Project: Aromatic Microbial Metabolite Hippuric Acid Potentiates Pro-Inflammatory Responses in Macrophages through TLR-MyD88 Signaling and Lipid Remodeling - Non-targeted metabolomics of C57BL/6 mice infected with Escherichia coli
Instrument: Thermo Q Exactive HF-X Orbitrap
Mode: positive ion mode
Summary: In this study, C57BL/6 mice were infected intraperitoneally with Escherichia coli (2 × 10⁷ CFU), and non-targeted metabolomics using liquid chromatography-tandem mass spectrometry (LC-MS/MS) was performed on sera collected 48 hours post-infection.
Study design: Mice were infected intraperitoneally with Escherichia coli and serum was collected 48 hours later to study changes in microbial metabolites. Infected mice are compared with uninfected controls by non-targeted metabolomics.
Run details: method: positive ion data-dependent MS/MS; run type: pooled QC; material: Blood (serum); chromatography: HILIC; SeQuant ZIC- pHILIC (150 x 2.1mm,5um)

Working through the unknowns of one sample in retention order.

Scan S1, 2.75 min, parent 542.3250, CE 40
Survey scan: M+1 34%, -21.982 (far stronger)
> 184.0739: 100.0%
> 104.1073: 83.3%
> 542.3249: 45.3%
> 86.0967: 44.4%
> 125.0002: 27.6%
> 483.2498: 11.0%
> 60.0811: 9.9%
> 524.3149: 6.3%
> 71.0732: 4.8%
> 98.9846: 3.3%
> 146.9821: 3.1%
Likely the lipid LPC 20:5 (C28H48NO7P, [M+H]+).
Peaks:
- 60.0811: C3H10N+
- 86.0967: C5H12N+
- 104.1073: C5H14NO+
- 125.0002: C2H6O4P+
- 184.0739: C5H15NO4P+
- 524.3149: C28H47NO6P+ (loss of H2O)
- 542.3249: C28H49NO7P+ (precursor)

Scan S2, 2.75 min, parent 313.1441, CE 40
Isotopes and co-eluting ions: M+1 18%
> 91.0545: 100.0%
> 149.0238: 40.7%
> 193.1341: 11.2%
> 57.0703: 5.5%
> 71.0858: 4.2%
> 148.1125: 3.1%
Likely Benzyl butyl phthalate, CCCCOC(=O)c1ccccc1C(=O)OCc1ccccc1 or a close isomer (C19H20O4, [M+H]+). Likely class: Benzene and substituted derivatives.
Structure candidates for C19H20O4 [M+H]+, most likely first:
- Benzyl butyl phthalate, CCCCOC(=O)c1ccccc1C(=O)OCc1ccccc1 0.84
- not listed 0.16
Peaks:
- 57.0703: C4H9+
- 71.0858: C5H11+
- 91.0545: C7H7+
- 149.0238: C8H5O3+

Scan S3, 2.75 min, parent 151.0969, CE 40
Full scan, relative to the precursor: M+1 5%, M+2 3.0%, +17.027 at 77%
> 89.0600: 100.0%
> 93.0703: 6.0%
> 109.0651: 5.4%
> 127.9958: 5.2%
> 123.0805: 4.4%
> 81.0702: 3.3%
Tentatively Triethylene glycol, OCCOCCOCCO or a related isomer (C6H14O4, [M+H]+).
Structure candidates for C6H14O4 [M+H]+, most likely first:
- Triethylene glycol, OCCOCCOCCO 0.46
- not listed 0.54
Peaks:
- 89.0600: C4H9O2+ (loss of C2H6O2)

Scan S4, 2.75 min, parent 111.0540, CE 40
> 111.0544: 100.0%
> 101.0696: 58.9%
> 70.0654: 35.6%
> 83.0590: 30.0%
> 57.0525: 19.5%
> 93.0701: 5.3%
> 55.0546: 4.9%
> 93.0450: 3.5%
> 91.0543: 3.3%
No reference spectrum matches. No formula scored well. Precursor loses CO to 83.0590. Small ions: 93.0450 C5H5N2+, 55.0546 C4H7+. The spectrum may be mixed.

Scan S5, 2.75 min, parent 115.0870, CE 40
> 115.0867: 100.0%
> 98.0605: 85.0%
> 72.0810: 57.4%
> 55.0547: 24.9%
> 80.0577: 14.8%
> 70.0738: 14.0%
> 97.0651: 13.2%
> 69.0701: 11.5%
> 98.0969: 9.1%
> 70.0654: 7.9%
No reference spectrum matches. Formula candidates: C5H11N2O+ (66% of fragment height). The first would be C5H10N2O as [M+H]+. If C5H11N2O+: fragments: 98.0605 C5H8NO+, 72.0810 C4H10N+, 70.0654 C4H8N+, 55.0547 C4H7+. Precursor loses NH3 to 98.0605, HNCO to 72.0810. The spectrum may be mixed.

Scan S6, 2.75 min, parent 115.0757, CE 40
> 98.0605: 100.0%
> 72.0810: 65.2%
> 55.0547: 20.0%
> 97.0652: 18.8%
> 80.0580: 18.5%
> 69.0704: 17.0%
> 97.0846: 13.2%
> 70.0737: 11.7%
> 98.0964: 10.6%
Ion C6H11O2+, likely [M+H]+ of C6H10O2; structure open. The spectrum may be mixed.

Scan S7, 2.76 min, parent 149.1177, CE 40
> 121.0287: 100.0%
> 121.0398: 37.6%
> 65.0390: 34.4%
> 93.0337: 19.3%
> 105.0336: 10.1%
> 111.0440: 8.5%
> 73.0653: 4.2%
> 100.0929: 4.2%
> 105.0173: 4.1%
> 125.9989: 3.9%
Tentative composition C7H17O3+. The spectrum may be mixed.

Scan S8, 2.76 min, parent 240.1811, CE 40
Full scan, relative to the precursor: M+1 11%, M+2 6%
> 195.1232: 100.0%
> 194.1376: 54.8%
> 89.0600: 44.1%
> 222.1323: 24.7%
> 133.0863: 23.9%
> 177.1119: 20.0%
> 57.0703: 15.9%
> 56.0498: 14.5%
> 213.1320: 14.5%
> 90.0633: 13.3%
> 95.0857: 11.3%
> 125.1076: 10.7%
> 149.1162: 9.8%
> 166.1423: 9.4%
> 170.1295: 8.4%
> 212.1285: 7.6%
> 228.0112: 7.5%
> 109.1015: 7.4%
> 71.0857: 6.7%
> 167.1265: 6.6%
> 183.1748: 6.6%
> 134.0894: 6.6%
Tentative composition C10H26NO5+. The call may need more than this one scan.
Structure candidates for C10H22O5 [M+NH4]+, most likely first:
- 3,6,9,12-Tetraoxatetradecan-1-ol, CCOCCOCCOCCOCCO 0.36
- not listed 0.64
Peaks:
- 57.0703: C4H9+
- 71.0857: C5H11+
- 89.0600: C4H9O2+
- 95.0857: C7H11+
- 109.1015: C8H13+
- 177.1119: C8H17O4+ (loss of C2H9NO)
- 195.1232: C8H19O5+ (loss of C2H7N)

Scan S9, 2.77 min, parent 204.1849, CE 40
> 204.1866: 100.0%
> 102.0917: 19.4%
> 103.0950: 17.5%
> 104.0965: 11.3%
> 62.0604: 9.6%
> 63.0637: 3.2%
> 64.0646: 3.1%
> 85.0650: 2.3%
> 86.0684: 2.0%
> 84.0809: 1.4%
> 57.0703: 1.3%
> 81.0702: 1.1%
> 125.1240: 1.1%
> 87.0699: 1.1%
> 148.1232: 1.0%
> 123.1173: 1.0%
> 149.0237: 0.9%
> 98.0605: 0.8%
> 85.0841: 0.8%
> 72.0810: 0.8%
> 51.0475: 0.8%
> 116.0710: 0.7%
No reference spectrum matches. No formula scored well.

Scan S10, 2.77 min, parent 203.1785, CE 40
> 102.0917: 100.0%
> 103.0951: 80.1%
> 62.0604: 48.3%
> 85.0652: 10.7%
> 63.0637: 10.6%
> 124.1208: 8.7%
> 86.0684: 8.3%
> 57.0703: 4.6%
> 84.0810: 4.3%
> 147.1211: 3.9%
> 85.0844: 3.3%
The ion at 102.0917 would be the monomer if this is a proton-bound dimer. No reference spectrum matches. No formula scored well. The spectrum may be mixed.

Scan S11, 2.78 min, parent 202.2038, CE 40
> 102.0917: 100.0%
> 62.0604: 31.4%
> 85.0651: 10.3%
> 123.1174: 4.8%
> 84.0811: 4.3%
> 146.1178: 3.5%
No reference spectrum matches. No formula scored well. The spectrum may be mixed.

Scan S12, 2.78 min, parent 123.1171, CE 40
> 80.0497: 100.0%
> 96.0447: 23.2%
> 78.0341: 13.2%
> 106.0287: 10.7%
Tentative composition C9H15+. Possibly formed in the source. The spectrum may be mixed.

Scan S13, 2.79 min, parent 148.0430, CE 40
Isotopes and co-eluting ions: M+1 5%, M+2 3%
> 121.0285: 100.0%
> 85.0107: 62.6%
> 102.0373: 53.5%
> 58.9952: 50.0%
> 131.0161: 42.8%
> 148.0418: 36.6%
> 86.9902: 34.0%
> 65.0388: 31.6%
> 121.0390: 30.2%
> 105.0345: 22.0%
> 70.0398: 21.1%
Ion formula C5H10NO2S+; adduct and structure open.
Structure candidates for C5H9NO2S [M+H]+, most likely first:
- thiomorpholine-3-carboxylic acid, O=C(O)C1CSCCN1 0.12
- S-Vinylcysteine, C=CSCC(N)C(=O)O 0.05
- 4-aminothiolane-2-carboxylic acid, NC1CSC(C(=O)O)C1 0.04
- not listed 0.79
Peaks:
- 58.9952: C2H3S+ (loss of C3H7NO2)
- 65.0388: C5H5+ (loss of H5NO2S)
- 85.0107: C4H5S+ (loss of CH5NO2)
- 86.9902: C3H3OS+ (loss of C2H7NO)
- 102.0373: C4H8NS+ (loss of CH2O2)
- 131.0161: C5H7O2S+ (loss of NH3)
- 148.0418: C5H10NO2S+ (precursor)

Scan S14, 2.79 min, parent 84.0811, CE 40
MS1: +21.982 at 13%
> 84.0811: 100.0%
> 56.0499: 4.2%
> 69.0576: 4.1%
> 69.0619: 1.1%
Ion C5H10N+, likely [M+H]+ of C5H9N; structure open.
Structure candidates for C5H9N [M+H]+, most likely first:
- pent-1-en-3-imine, C=CC(=N)CC 0.20
- N,2-dimethylcycloprop-2-en-1-amine, CNC1C=C1C 0.11
- 2-ethylcyclopropan-1-imine, CCC1CC1=N 0.07
- Tetrahydropyridine, C1=CNCCC1 0.04
- not listed 0.58
Peaks:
- 56.0499: C3H6N+ (loss of C2H4)
- 84.0811: C5H10N+ (precursor)

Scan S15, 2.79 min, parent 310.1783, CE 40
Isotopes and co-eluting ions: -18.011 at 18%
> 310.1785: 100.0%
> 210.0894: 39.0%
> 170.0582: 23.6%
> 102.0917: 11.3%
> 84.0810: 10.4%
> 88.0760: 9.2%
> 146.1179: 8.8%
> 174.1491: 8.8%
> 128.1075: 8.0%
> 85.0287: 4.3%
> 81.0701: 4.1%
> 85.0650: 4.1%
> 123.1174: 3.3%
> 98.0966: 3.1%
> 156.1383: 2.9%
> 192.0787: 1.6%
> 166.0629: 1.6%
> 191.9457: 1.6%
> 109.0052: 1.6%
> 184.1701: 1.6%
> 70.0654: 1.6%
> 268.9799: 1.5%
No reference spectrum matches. Formula candidates: C13H29NO5P+ (97% of fragment height). If C13H29NO5P+: assigned ions: 210.0894 C7H17NO4P+, 192.0787 C7H15NO3P+, 184.1701 C11H22NO+, 174.1491 C9H20NO2+, 170.0582 C4H13NO4P+, 166.0629 C5H13NO3P+, 156.1383 C9H18NO+, 146.1179 C7H16NO2+, 128.1075 C7H14NO+, 123.1174 C9H15+, 109.0052 C2H6O3P+, 102.0917 C5H12NO+, 98.0966 C6H12N+, 88.0760 C4H10NO+, 85.0650 C5H9O+, 85.0287 C4H5O2+, 84.0810 C5H10N+, 81.0701 C6H9+.

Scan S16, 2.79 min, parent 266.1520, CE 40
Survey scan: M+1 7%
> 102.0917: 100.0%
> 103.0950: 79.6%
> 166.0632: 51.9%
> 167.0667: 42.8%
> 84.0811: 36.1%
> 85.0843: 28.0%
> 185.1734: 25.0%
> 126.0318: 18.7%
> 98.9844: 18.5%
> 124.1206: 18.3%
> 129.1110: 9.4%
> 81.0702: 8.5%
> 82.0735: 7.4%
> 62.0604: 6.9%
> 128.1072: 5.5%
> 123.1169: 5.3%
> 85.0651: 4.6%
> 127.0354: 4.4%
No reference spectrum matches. No formula scored well. Small ions: 128.1072 C7H14NO+, 123.1169 C9H15+, 102.0917 C5H12NO+, 84.0811 C5H10N+, 81.0702 C6H9+, 62.0604 C2H8NO+. Often a marker: 84.0811 (lysine or pipecolate immonium); isomers are possible.

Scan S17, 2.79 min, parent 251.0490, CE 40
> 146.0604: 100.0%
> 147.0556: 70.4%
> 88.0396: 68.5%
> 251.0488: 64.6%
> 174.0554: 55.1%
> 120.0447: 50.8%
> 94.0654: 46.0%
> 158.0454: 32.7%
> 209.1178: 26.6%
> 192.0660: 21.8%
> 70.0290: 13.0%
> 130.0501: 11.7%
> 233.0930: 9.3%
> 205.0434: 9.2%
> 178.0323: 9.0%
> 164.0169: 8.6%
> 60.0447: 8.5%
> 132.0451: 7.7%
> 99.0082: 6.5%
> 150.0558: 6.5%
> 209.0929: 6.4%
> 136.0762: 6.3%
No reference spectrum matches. Formula candidates: C11H11N2O3S+ (83% of fragment height). The first would be C11H10N2O3S as [M+H]+. If C11H11N2O3S+: fragments: 205.0434 C10H9N2OS+, 192.0660 C10H10NO3+, 178.0323 C9H8NOS+, 174.0554 C10H8NO2+, 164.0169 C8H6NOS+, 150.0558 C8H8NO2+, 147.0556 C8H7N2O+, 146.0604 C9H8NO+, 136.0762 C8H10NO+, 132.0451 C8H6NO+, 130.0501 C5H8NO3+, 120.0447 C7H6NO+, 99.0082 C4H3O3+, 94.0654 C6H8N+, 88.0396 C3H6NO2+, 70.0290 C3H4NO+, 60.0447 C2H6NO+. The spectrum may be mixed.

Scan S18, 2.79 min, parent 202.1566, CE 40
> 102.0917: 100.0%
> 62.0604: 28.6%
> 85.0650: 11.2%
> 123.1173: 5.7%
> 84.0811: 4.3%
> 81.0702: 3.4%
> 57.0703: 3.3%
Tentative composition C9H20N3O2+. The spectrum may be mixed.
Peaks:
- 62.0604: C2H8NO+
- 84.0811: C5H10N+
- 85.0650: C5H9O+
- 102.0917: C5H12NO+

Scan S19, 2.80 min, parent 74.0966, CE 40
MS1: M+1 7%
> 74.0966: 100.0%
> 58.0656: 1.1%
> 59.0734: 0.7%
Ion formula C4H12N+; adduct and structure open. Likely class: Organonitrogen compounds.
Structure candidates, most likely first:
- Tetramethylammonium, C[N+](C)(C)C as [M]+ 0.30
- N,N-Dimethylethylamine, CCN(C)C as [M+H]+ 0.09
- not listed 0.61
Peaks:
- 58.0656: C3H8N+ (loss of CH4)
- 74.0966: C4H12N+ (precursor)

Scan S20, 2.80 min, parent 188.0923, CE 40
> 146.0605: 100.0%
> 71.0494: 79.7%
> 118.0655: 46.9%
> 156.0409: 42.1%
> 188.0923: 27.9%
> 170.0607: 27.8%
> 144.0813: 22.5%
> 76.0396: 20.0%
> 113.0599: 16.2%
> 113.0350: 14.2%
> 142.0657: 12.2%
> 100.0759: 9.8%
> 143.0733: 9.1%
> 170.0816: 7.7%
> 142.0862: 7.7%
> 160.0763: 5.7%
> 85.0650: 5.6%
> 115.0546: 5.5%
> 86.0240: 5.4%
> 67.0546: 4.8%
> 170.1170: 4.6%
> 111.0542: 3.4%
Tentative composition C8H14NO4+. The spectrum may be mixed.

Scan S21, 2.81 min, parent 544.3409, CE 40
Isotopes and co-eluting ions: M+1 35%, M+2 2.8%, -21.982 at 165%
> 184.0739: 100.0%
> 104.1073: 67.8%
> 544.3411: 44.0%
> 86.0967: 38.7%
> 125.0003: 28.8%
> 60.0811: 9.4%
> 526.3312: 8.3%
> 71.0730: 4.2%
A weak lead: LPC 20:4, C28H50NO7P, [M+H]+.
Peaks:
- 60.0811: C3H10N+
- 86.0967: C5H12N+
- 104.1073: C5H14NO+
- 125.0003: C2H6O4P+
- 184.0739: C5H15NO4P+
- 526.3312: C28H49NO6P+ (loss of H2O)
- 544.3411: C28H51NO7P+ (precursor)

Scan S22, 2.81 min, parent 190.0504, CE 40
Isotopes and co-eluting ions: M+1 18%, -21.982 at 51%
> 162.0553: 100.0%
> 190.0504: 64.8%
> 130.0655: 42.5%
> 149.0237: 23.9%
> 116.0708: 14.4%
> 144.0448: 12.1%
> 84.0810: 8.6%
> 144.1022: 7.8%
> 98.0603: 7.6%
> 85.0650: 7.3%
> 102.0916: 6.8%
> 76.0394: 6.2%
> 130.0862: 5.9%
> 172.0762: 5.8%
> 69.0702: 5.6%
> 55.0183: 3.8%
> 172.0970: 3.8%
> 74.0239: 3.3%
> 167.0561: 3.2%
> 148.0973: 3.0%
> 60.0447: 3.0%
Ion C10H8NO3+, likely [M+H]+ of C10H7NO3; structure open.
Structure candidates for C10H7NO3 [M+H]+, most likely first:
- 8-hydroxy-2-quinolinecarboxylic acid, O=C(O)c1ccc2cccc(O)c2n1 0.08
- oxepino[4,5-b]pyridine-3-carboxylic acid, O=C(O)c1cnc2c(c1)C=COC=C2 0.04
- not listed 0.88
Peaks:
- 144.0448: C9H6NO+ (loss of CH2O2)
- 149.0237: C8H5O3+ (loss of C2H3N)
- 162.0553: C9H8NO2+ (loss of CO)
- 190.0504: C10H8NO3+ (precursor)
